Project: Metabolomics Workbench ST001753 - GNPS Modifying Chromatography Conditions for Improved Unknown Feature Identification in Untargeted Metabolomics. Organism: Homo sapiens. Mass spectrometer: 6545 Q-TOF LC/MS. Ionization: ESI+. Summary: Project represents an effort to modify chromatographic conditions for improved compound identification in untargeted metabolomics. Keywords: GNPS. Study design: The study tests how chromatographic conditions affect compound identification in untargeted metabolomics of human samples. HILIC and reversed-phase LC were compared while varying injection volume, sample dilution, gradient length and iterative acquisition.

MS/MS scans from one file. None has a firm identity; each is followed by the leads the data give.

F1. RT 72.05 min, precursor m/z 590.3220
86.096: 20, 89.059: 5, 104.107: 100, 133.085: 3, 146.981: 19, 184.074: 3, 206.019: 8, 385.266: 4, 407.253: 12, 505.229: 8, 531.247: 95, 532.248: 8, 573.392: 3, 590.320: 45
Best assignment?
Losses from the precursor: C3H9N to 531.247. Tentatively the lipid LPC 22:6 (C30H50NO7P, [M+Na]+). Confidence 0.62.

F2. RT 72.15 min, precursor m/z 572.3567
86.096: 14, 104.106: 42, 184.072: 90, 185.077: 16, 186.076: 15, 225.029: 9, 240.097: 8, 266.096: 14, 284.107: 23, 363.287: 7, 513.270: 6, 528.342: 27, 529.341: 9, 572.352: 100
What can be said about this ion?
Low-mass fragments fit 104.106 C5H14NO+, 86.096 C5H12N+. Possible markers: 104.106 (choline).

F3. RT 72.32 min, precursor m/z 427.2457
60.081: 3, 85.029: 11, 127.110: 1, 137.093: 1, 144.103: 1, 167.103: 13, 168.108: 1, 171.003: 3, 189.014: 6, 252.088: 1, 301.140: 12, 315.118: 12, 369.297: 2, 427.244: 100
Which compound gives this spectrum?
Main product ions: 301.140 C16H22NaO4+, 167.103 C8H16NaO2+. C24H36NaO5+; most likely C24H36O5 as [M+Na]+. No structure assigned. Class: Benzene and substituted derivatives. Confidence 0.89.
Ranked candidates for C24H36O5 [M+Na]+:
  2-O-octanoyl 1-O-octyl benzene-1,2-dicarboxylate, CCCCCCCCOC(=O)c1ccccc1C(=O)OC(=O)CCCCCCC 35%
  CCCCC(CC)COC(=O)c1ccccc1C(=O)OCC(CC)CCC(C)=O (in silico) 4%
  not listed 61%

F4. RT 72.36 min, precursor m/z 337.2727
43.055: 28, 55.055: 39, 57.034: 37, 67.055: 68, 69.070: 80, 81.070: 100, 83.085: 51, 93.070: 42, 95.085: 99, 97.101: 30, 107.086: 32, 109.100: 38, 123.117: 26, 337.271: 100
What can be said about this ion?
Low-mass fragments fit 95.085 C7H11+, 83.085 C6H11+, 81.070 C6H9+, 69.070 C5H9+, 67.055 C5H7+.

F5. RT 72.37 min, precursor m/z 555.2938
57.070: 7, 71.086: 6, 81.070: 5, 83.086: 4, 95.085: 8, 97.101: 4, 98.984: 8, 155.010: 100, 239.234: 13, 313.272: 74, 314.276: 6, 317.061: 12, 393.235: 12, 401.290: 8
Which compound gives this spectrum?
Probably LPI 16:0, C25H49O12P, as [M+H-H2O]+. Confidence 0.83.

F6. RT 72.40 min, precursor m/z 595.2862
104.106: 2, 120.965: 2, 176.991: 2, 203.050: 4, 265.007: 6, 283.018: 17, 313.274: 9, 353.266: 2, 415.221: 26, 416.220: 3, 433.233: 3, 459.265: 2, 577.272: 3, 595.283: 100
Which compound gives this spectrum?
Losses from the precursor: C6H10O5 to 433.233, C6H12O6 to 415.221. Assigned ions: 577.272 C25H47NaO11P+, 415.221 C19H37NaO6P+, 353.266 C19H38NaO4+, 313.274 C19H37O3+, 283.018 C6H13NaO9P+, 265.007 C6H11NaO8P+. Probably LPI 16:0, C25H49O12P, as [M+Na]+. Confidence 0.81.

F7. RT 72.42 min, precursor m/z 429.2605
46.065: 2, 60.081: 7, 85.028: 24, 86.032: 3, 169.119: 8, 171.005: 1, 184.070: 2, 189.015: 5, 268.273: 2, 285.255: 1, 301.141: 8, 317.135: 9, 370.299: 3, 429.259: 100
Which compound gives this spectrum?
Tentative composition C24H38NaO5+. A better scan would help confirm this. Confidence 0.71.

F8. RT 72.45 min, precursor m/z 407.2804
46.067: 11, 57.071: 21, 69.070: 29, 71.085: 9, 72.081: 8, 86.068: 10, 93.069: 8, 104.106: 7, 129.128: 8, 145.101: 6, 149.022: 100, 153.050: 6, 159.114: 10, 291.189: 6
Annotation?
C24H39O5+; most likely C24H38O5 as [M+H]+. No structure assigned. A better scan would help confirm this. Confidence 0.87.
